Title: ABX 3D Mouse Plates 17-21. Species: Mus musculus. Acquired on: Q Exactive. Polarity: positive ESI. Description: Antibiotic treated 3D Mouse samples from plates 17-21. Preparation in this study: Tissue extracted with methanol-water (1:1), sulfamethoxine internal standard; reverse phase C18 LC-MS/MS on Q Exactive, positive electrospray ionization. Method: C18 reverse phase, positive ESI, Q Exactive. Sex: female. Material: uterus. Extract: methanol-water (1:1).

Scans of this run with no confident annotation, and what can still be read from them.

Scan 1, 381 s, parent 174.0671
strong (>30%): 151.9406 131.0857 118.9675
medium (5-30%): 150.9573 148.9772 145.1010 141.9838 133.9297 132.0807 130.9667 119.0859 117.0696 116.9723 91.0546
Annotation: Small ions: 119.0859 C9H11+, 117.0696 C9H9+, 91.0546 C7H7+. No formula scored well. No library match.

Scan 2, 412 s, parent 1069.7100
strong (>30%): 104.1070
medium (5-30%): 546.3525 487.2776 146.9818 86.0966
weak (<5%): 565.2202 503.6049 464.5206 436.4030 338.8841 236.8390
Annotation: Small ions: 104.1070 C5H14NO+, 86.0966 C5H12N+. Possible markers: 104.1070 (choline), 86.0966 (leucine or isoleucine immonium). No formula scored well. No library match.

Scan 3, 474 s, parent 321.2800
strong (>30%): 123.1168 [C9H15+ loss of C12H22O2] 109.1013 [C8H13+] 95.0856 [C7H11+] 81.0701 [C6H9+] 67.0546 [C5H7+]
medium (5-30%): 321.2771 [C21H37O2+ (precursor)] 260.2986 166.8989 135.1173 [C10H15+ loss of C11H22O2] 121.1011 [C9H13+] 97.1010 [C7H13+]
weak (<5%): 80.9350
Annotation: A weak lead: FA 20:2;O methyl ester, C21H38O3, [M+H-H2O]+. (p = 0.81)
